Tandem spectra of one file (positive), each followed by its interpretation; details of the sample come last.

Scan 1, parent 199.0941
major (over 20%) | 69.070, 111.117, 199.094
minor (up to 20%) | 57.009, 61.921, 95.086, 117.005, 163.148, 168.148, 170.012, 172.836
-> Low-mass fragments fit 69.070 C5H9+. RT = 1524 s

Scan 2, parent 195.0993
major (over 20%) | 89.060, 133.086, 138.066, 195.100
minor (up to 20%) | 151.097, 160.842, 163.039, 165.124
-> Low-mass fragments fit 138.066 C6H8N3O+, 133.086 C6H13O3+, 89.060 C4H9O2+. Commonly read as 133.086 (polyethylene glycol unit), 89.060 (polyethylene glycol unit), though other structures fit. RT = 1526 s

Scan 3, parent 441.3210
major (over 20%) | 81.070 [C6H9+], 83.086 [C6H11+], 95.086 [C7H11+], 109.101 [C8H13+], 159.065 [C7H11O4+], 265.253 [C18H33O+ loss of C7H12O5], 381.300 [C23H41O4+ loss of C2H4O2]
minor (up to 20%) | 71.884, 82.916, 90.901, 92.880, 121.101 [C9H13+], 145.002, 192.789, 264.288, 274.835, 304.171, 315.156
-> Best ion formula, uncertain: C25H45O6+. RT = 1528 s

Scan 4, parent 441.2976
major (over 20%) | 159.065 [C7H11O4+], 381.300 [C23H41O4+ loss of C3HNa], 441.298 [C26H42NaO4+ (precursor)]
minor (up to 20%) | 69.070 [C5H9+], 83.085 [C6H11+], 85.111, 95.086 [C7H11+], 109.101 [C8H13+], 117.055 [C5H9O3+], 135.117 [C10H15+], 138.831, 146.064, 149.133 [C11H17+], 174.102, 265.252 [C18H33O+ loss of C8H9NaO3], 304.171
-> Tentatively Diisononyl phthalate, CC(C)CCCCCCOC(=O)c1ccccc1C(=O)OCCCCCCC(C)C or a related isomer (C26H42O4, [M+Na]+). This ion alone may not settle the call. Confidence 0.54. RT = 1529 s

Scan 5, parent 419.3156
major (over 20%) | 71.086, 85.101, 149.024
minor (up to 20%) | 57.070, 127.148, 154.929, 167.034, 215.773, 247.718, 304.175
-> Ranked ion formulas (unconfirmed): C26H43O4+ (score 0.79, explains 58%). The first would be C26H42O4 as [M+H]+. If C26H43O4+: fragments: 167.034 C8H7O4+, 149.024 C8H5O3+, 127.148 C9H19+, 85.101 C6H13+, 71.086 C5H11+, 57.070 C4H9+. RT = 1533 s

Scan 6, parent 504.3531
major (over 20%) | 145.050 [C6H9O4+], 159.065 [C7H11O4+], 367.284 [C22H39O4+ loss of C4H11NO4]
minor (up to 20%) | 95.086, 135.117, 247.243 [C18H31+], 265.253 [C18H33O+], 304.163, 381.301 [C23H41O4+ loss of C3H9NO4], 427.306 [C24H43O6+ loss of C2H7NO2]
-> Ion C26H50NO8+, likely [M+NH4]+ of C26H46O8; structure open. A better scan would help confirm this. Confidence 0.81. RT = 1547 s

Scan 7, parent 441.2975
major (over 20%) | 441.297 [C26H42NaO4+ (precursor)]
minor (up to 20%) | 65.038 [C5H5+], 67.055 [C5H7+], 72.086, 81.070 [C6H9+], 159.065 [C7H11O4+], 189.932, 224.984, 265.252 [C18H33O+ loss of C8H9NaO3], 300.845, 304.162, 304.181, 315.157 [C17H24NaO4+ loss of C9H18], 372.957, 381.301 [C23H41O4+ loss of C3HNa], 381.440, 399.452, 401.977
-> Tentatively Diisononyl phthalate, CC(C)CCCCCCOC(=O)c1ccccc1C(=O)OCCCCCCC(C)C or a related isomer (C26H42O4, [M+Na]+). This ion alone may not settle the call. Confidence 0.54. RT = 1549 s

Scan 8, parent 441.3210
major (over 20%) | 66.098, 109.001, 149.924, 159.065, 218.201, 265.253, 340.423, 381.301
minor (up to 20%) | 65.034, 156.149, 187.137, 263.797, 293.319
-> Best ion formula, uncertain: C25H45O6+. RT = 1550 s

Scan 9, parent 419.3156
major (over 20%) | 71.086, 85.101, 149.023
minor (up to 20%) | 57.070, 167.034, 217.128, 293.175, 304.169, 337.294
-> Ranked ion formulas (unconfirmed): C26H43O4+ (score 0.72, explains 54%). The first would be C26H42O4 as [M+H]+. If C26H43O4+: fragment formulas: 167.034 C8H7O4+, 149.023 C8H5O3+, 85.101 C6H13+, 71.086 C5H11+, 57.070 C4H9+. RT = 1553 s

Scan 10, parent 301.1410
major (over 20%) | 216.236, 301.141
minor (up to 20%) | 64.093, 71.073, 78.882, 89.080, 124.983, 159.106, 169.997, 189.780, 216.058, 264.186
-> The ion is C16H22NaO4+. This ion alone may not settle the call. RT = 1558 s

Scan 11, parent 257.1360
major (over 20%) | 257.136 [C11H22NaO5+ (precursor)]
minor (up to 20%) | 157.015, 215.089 [C8H16NaO5+ loss of C3H6]
-> Best ion formula, uncertain: C11H22NaO5+. Confidence 0.81. RT = 1561 s

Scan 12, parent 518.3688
major (over 20%) | 159.065 [C7H11O4+], 381.300 [C23H41O4+ loss of C4H11NO4]
minor (up to 20%) | 58.915, 59.917, 95.086 [C7H11+], 111.117 [C8H15+], 235.912, 248.879, 265.253 [C18H33O+], 304.166
-> Tentatively 2,3-diacetyloxypropyl 9-acetyloxyoctadecanoate, CCCCCCCCCC(CCCCCCCC(=O)OCC(COC(C)=O)OC(C)=O)OC(C)=O or a related isomer (C27H48O8, [M+NH4]+). Confidence 0.52. RT = 1561 s.
Chance of each structure for C27H48O8 [M+NH4]+: 0.30 2,3-diacetyloxypropyl 12-acetyloxyoctadecanoate, CCCCCCC(CCCCCCCCCCC(=O)OCC(COC(C)=O)OC(C)=O)OC(C)=O; 0.07 1,3-diacetyloxypropan-2-yl 12-acetyloxyoctadecanoate, CCCCCCC(CCCCCCCCCCC(=O)OC(COC(C)=O)COC(C)=O)OC(C)=O; 0.06 CCCCCCCC(CCCCCCCCCC(=O)OCC(COC(C)=O)OC(C)=O)OC(C)=O; 0.04 2,3-diacetyloxypropyl 9-acetyloxyoctadecanoate, CCCCCCCCCC(CCCCCCCC(=O)OCC(COC(C)=O)OC(C)=O)OC(C)=O; 0.03 1,3-diacetyloxypropan-2-yl 10-acetyloxyoctadecanoate, CCCCCCCCC(CCCCCCCCC(=O)OC(COC(C)=O)COC(C)=O)OC(C)=O; 0.50 not listed

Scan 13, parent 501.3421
major (over 20%) | 159.065 [C7H11O4+], 381.300 [C23H41O4+ loss of C4H8O4]
minor (up to 20%) | 57.034, 67.054, 69.070 [C5H9+], 81.070 [C6H9+], 83.086 [C6H11+], 95.086 [C7H11+], 97.101 [C7H13+], 109.101 [C8H13+], 117.055 [C5H9O3+], 121.101 [C9H13+], 135.117 [C10H15+], 151.893, 215.995, 216.007, 265.252 [C18H33O+], 304.173, 316.696, 325.157, 381.678, 441.322
-> Ion C27H49O8+, likely [M+H]+ of C27H48O8; structure open. Confidence 0.97. RT = 1562 s.
Chance of each structure for C27H48O8 [M+H]+: 0.30 2,3-diacetyloxypropyl 12-acetyloxyoctadecanoate, CCCCCCC(CCCCCCCCCCC(=O)OCC(COC(C)=O)OC(C)=O)OC(C)=O; 0.08 CCCCCCCC(CCCCCCCCCC(=O)OCC(COC(C)=O)OC(C)=O)OC(C)=O; 0.05 1,3-diacetyloxypropan-2-yl 12-acetyloxyoctadecanoate, CCCCCCC(CCCCCCCCCCC(=O)OC(COC(C)=O)COC(C)=O)OC(C)=O; 0.57 not listed

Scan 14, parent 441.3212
major (over 20%) | 159.065 [C7H11O4+], 265.253 [C18H33O+ loss of C7H12O5], 381.300 [C23H41O4+ loss of C2H4O2]
minor (up to 20%) | 67.055 [C5H7+], 69.070 [C5H9+], 79.054, 81.070 [C6H9+], 83.085 [C6H11+], 95.086 [C7H11+], 97.101 [C7H13+], 109.101 [C8H13+], 111.117 [C8H15+], 117.055 [C5H9O3+], 121.101 [C9H13+], 123.117 [C9H15+], 135.117 [C10H15+], 247.243 [C18H31+ loss of C7H14O6], 305.365, 315.158
-> Ion C25H45O6+, likely [M+H]+ of C25H44O6; structure open. Likely class: Glycerolipids. Confidence 0.96. RT = 1571 s

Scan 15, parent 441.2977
major (over 20%) | 159.065 [C7H11O4+], 265.253 [C18H33O+ loss of C8H9NaO3], 381.300 [C23H41O4+ loss of C3HNa], 441.297 [C26H42NaO4+ (precursor)]
minor (up to 20%) | 57.034 [C3H5O+], 69.070 [C5H9+], 81.070 [C6H9+], 83.086 [C6H11+], 93.070, 95.086 [C7H11+], 97.101 [C7H13+], 109.101 [C8H13+], 117.054, 121.101 [C9H13+], 135.117 [C10H15+], 163.148, 218.210, 247.243, 304.168
-> Tentatively Diisononyl phthalate, CC(C)CCCCCCOC(=O)c1ccccc1C(=O)OCCCCCCC(C)C or a related isomer (C26H42O4, [M+Na]+). Likely class: Benzene and substituted derivatives. This ion alone may not settle the call. Confidence 0.53. RT = 1571 s

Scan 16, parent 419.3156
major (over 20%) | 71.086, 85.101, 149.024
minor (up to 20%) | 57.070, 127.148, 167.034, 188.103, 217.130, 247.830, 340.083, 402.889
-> Ranked ion formulas (unconfirmed): C26H43O4+ (score 0.88, explains 71%). If C26H43O4+: peaks explained: 167.034 C8H7O4+, 149.024 C8H5O3+, 85.101 C6H13+, 71.086 C5H11+, 57.070 C4H9+. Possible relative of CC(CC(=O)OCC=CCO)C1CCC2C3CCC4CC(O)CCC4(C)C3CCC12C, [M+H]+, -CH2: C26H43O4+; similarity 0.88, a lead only. RT = 1574 s

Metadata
Instrument: Q Exactive HF
Preparation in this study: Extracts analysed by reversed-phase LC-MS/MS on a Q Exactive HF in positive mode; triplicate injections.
Method: positive mode LC-MS/MS, Q Exactive HF
Run type: pooled QC
Study: DOM Interlab-LCMS 2021 - Lab24
Accession: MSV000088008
